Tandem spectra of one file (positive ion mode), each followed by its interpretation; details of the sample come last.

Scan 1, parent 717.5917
86.0971;6 C5H12N+,
184.0736;100 C5H15NO4P+,
185.0770;10
-> Tentatively the lipid SM 35:1;O2 (C40H82N2O6P, [M]+). Estimated probability 0.53. The spectrum may be mixed. Elutes at 10.5 min. Collision energy 27.5.

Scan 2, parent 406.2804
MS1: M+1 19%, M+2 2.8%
92.9357;4,
96.9641;43,
124.8520;4,
129.0185;55 C5H5O4+,
135.0032;6,
151.9496;4,
157.0133;7 C6H5O5+,
164.9209;6,
185.0812;100 C9H13O4+,
212.1185;15,
225.1772;5,
245.1387;13 C12H21O5+,
259.1542;8 C13H23O5+,
277.7991;4,
377.9850;5
-> Tentatively CCCCCCOC(=O)C(O)(CC(=O)OCCCC)CC(=O)OCCCC or a related isomer (C20H36O7, [M+NH4]+). Estimated probability 0.52. Elutes at 10.5 min. Collision energy 27.5.
Ranked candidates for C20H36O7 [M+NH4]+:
  CCCCCCOC(=O)C(O)(CC(=O)OCCCC)CC(=O)OCCCC (0.41)
  CCCCCCOC(=O)CC(O)(CC(=O)OCCCC)C(=O)OCCCC (in silico) (0.07)
  not listed (0.52)

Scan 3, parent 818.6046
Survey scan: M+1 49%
69.0707;2,
86.0972;14 C5H12N+,
125.0002;2,
146.9821;14,
184.0738;100 C5H15NO4P+,
635.4979;10,
759.5247;2
-> Ion C48H85NO7P+, likely [M+H]+ of C48H84NO7P; structure open. Estimated probability 0.87. Elutes at 10.5 min. Collision energy 27.5.

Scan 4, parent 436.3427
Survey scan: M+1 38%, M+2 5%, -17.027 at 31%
53.0723;3,
57.0708;22 C4H9+,
65.9130;14,
65.9150;15,
71.0863;25 C5H11+,
89.0603;8,
96.9638;15,
121.1232;4,
131.9933;3,
133.0867;3,
149.0237;100 C8H5O3+,
164.9208;23,
167.0342;23 C8H7O4+,
191.0707;23 C11H11O3+,
193.0704;4,
209.0812;27 C11H13O4+,
232.9083;30,
268.7708;4,
300.8961;6,
333.0289;4,
386.0995;3,
389.3387;3
-> Tentatively Diisononyl phthalate, CC(C)CCCCCCOC(=O)c1ccccc1C(=O)OCCCCCCC(C)C or a related isomer (C26H42O4, [M+NH4]+). Estimated probability 0.66. Elutes at 10.5 min. Collision energy 27.5.
Ranked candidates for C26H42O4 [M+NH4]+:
  Diisononyl phthalate, CC(C)CCCCCCOC(=O)c1ccccc1C(=O)OCCCCCCC(C)C (0.26)
  3-O-pentadecyl 1-O-propyl benzene-1,3-dicarboxylate, CCCCCCCCCCCCCCCOC(=O)c1cccc(C(=O)OCCC)c1 (0.03)
  Dinonyl phthalate, CCCCCCCCCOC(=O)c1ccccc1C(=O)OCCCCCCCCC (0.03)
  Octyl decyl phthalate, CCCCCCCCCCOC(=O)c1ccccc1C(=O)OCCCCCCCC (0.03)
  not listed (0.65)

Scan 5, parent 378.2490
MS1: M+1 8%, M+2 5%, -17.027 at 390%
89.0604;2,
96.9630;18,
125.1225;2,
129.0186;82 C5H5O4+,
157.0136;8 C6H5O5+,
164.9205;3,
185.0812;100 C9H13O4+,
189.0763;3,
203.0917;4 C9H15O5+,
245.1391;19 C12H21O5+,
259.1542;6 C13H23O5+,
282.1159;2,
309.1409;2,
327.0915;2
-> [M+NH4]+ of C18H32O7, probably Tributyl citrate, CCCCOC(=O)CC(O)(CC(=O)OCCCC)C(=O)OCCCC. Likely class: Carboxylic acids and derivatives. Estimated probability 0.73. Elutes at 10.5 min. Collision energy 27.5.
Ranked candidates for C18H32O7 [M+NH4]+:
  Tributyl citrate, CCCCOC(=O)CC(O)(CC(=O)OCCCC)C(=O)OCCCC (0.73)
  tris(2-methylpropyl) 2-hydroxypropane-1,2,3-tricarboxylate, CC(C)COC(=O)CC(O)(CC(=O)OCC(C)C)C(=O)OCC(C)C (0.05)
  dibutyl 2-(1-butylperoxyethenyl)-2-hydroxybutanedioate, C=C(OOCCCC)C(O)(CC(=O)OCCCC)C(=O)OCCCC (0.03)
  not listed (0.19)

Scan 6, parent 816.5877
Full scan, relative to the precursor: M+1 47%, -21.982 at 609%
57.0708;20 C4H9+,
67.0551;11 C5H7+,
69.0707;38 C5H9+,
71.0863;14 C5H11+,
81.0706;18 C6H9+,
83.0863;46 C6H11+,
85.1019;9 C6H13+,
86.0971;63 C5H12N+,
95.0861;21 C7H11+,
97.1018;41 C7H13+,
109.1017;14 C8H13+,
111.1173;21 C8H15+,
121.1016;9 C9H13+,
123.1172;6 C9H15+,
125.1328;6 C9H17+,
135.1171;11 C10H15+,
146.9820;100 C2H5NaO4P+,
184.0737;13,
611.5409;16,
631.5667;35,
633.5226;64,
757.5149;44 C43H75NaO7P+
-> Likely the lipid PC O-38:5 (C46H84NO7P, [M+Na]+). Another ion of the same compound would help confirm this. Estimated probability 0.88. Elutes at 10.6 min. Collision energy 27.5.

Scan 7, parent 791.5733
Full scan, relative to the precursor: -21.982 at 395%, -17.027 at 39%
67.0551;9 C5H7+,
69.0343;5 C4H5O+,
69.0707;6 C5H9+,
71.0738;4,
81.0706;13 C6H9+,
83.0862;6 C6H11+,
86.0971;44 C5H12N+,
87.1005;4,
95.0862;12 C7H11+,
97.1018;5 C7H13+,
109.1017;7 C8H13+,
121.1016;5 C9H13+,
146.9821;100,
147.9854;5,
162.9560;18,
184.0738;32 C5H15NO4P+,
185.0770;4,
207.0396;5,
586.5283;4,
606.5544;8,
608.5090;13,
732.5016;23 C42H71NO7P+
-> Ion formula probably C45H80N2O7P+. Another ion of the same compound would help confirm this. Estimated probability 0.67. Elutes at 10.6 min. Collision energy 27.5.

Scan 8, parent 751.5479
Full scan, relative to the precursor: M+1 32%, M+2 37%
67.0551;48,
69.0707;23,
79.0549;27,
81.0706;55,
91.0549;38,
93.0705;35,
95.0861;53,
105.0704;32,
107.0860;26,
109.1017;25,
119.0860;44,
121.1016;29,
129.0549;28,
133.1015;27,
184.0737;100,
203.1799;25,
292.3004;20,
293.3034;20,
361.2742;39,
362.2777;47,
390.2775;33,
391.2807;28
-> Ion formula probably C43H77NO7P+. What was isolated is the M+1 isotope of that ion. Estimated probability 0.78. Elutes at 10.6 min. Collision energy 27.5.

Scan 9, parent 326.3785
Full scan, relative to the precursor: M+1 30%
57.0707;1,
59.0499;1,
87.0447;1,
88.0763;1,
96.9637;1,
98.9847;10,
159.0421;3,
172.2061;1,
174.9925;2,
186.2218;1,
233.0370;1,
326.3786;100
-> Ion formula probably C22H48N+. Elutes at 10.6 min. Collision energy 27.5.

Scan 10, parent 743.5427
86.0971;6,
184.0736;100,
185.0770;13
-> Ion formula probably C41H77NO8P+. The spectrum may be mixed. Elutes at 10.6 min. Collision energy 27.5.

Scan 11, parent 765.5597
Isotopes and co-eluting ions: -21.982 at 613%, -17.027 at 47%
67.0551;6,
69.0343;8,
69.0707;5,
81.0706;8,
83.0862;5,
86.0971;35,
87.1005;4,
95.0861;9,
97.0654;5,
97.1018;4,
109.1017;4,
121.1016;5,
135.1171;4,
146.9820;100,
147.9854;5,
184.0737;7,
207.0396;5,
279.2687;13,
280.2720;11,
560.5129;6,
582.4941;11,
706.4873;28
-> Likely the lipid PC O-34:3 (C42H80NO7P, [M+Na]+). What was isolated is the M+1 isotope of that ion. Estimated probability 0.79. Elutes at 10.6 min. Collision energy 27.5.

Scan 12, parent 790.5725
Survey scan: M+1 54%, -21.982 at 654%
57.0708;7 C4H9+,
67.0550;7 C5H7+,
69.0343;6 C4H5O+,
69.0706;5 C5H9+,
71.0863;8 C5H11+,
81.0706;11 C6H9+,
83.0862;5 C6H11+,
85.1018;6 C6H13+,
86.0971;39 C5H12N+,
95.0861;13 C7H11+,
97.1017;4 C7H13+,
109.1017;7 C8H13+,
121.1016;6 C9H13+,
135.1171;4,
146.9820;100 C2H5NaO4P+,
184.0737;11,
207.0396;5 C5H13NaO5P+,
305.2842;4 C21H37O+,
585.5249;7,
605.5508;7,
607.5067;22,
731.4993;29 C41H73NaO7P+
-> Ion formula probably C44H82NNaO7P+. Likely class: Glycerophospholipids. Another ion of the same compound would help confirm this. Estimated probability 0.87. Elutes at 10.6 min. Collision energy 27.5.

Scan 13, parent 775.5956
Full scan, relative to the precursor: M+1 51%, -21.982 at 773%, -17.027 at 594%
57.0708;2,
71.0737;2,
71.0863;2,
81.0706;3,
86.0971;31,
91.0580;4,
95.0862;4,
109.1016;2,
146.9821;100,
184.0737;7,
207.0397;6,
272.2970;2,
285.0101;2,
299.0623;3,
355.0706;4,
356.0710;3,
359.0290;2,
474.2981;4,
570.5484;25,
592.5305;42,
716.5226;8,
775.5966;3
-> The ion is C42H84N2O8P+. Another ion of the same compound would help confirm this. Much of the strong signal is not assigned to this ion. Elutes at 10.6 min. Collision energy 27.5.

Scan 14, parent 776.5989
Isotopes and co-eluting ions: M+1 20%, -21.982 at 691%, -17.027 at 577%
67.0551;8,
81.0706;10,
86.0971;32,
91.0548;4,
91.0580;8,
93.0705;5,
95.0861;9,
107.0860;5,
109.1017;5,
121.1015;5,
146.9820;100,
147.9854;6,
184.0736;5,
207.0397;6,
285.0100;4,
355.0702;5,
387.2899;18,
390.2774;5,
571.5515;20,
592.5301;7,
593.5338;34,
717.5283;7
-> Ion formula probably C46H83NO6P+. Another ion of the same compound would help confirm this. Elutes at 10.7 min. Collision energy 27.5.

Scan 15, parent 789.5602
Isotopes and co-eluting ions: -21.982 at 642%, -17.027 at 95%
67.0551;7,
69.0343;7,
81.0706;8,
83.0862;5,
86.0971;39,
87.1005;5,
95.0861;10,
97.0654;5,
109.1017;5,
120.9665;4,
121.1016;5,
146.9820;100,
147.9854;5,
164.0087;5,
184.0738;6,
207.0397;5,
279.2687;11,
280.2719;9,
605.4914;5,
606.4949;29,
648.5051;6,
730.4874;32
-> Likely the lipid PC O-36:5 (C44H80NO7P, [M+Na]+). What was isolated is the M+1 isotope of that ion. Estimated probability 0.75. Elutes at 10.7 min. Collision energy 27.5.

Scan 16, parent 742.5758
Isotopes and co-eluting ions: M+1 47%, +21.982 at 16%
86.0971;6 C5H12N+,
184.0736;100 C5H15NO4P+
-> Likely the lipid PC O-34:3 (C42H80NO7P, [M+H]+). Estimated probability 0.86. Elutes at 10.7 min. Collision energy 27.5.

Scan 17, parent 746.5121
86.0971;5 C5H12N+,
120.9666;8,
164.0086;9 C2H8NNaO4P+,
184.0737;100,
185.0771;4,
186.0780;3,
279.2687;3,
463.2228;3,
605.4916;6 C39H66NaO3+,
703.4684;5 C39H69NaO7P+
-> Ion formula probably C41H74NNaO7P+. Estimated probability 0.72. The spectrum may be mixed. Elutes at 10.7 min. Collision energy 27.5.

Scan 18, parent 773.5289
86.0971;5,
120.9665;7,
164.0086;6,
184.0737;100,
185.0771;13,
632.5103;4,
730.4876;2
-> Ion formula probably C43H76NNaO7P+. Likely class: Glycerophospholipids. What was isolated is the M+1 isotope of that ion. Estimated probability 0.75. The spectrum may be mixed. Elutes at 10.7 min. Collision energy 27.5.

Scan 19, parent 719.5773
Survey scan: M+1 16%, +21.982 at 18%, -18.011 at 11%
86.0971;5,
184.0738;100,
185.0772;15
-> Likely the lipid PC O-32:1 (C40H80NO7P, [M+H]+). What was isolated is the M+1 isotope of that ion. Estimated probability 0.83. Elutes at 10.7 min. Collision energy 27.5.

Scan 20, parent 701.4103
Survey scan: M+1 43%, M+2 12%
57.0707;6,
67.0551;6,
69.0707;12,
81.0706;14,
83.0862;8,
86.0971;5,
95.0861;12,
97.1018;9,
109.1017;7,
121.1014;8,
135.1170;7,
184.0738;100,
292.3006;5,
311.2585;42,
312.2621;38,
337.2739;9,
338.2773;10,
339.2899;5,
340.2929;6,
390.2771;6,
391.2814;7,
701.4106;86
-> Fragments with one fitting formula: 135.1170 C10H15+, 121.1014 C9H13+, 109.1017 C8H13+, 97.1018 C7H13+, 95.0861 C7H11+, 83.0862 C6H11+, 81.0706 C6H9+. Formula: undetermined. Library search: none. Elutes at 10.7 min. Collision energy 27.5.

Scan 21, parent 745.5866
86.0971;6 C5H12N+,
125.0002;2,
184.0737;100 C5H15NO4P+,
185.0771;26,
186.0780;15
-> Ion formula probably C41H82N2O7P+. The call may need more than this one scan. Estimated probability 0.82. Elutes at 10.7 min. Collision energy 27.5.

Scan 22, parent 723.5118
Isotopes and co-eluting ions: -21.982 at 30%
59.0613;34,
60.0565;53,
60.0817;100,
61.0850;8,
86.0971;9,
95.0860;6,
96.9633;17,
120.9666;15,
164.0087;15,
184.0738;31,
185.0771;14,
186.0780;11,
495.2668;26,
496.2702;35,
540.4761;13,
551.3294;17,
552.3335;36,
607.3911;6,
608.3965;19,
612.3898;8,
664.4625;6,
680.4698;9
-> Fragments with one fitting formula: 95.0860 C7H11+, 86.0971 C5H12N+. Formula: undetermined. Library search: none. Elutes at 10.7 min. Collision energy 27.5.

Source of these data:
Sample origin: Homo sapiens
Mass spectrometer: Thermo Q Exactive Orbitrap
Preparation in this study: Three-phase extraction (Hex:EtAc:ACN:water) with SPLASH internal standards; hexane and ACN phases analysed separately; reversed-phase Accucore C18 LC, Q Exactive Orbitrap, positive mode, dd-MS2.
Material: adipose tissue
Clinical group: healthy
Extract: acetonitrile phase (polar lipids)
Run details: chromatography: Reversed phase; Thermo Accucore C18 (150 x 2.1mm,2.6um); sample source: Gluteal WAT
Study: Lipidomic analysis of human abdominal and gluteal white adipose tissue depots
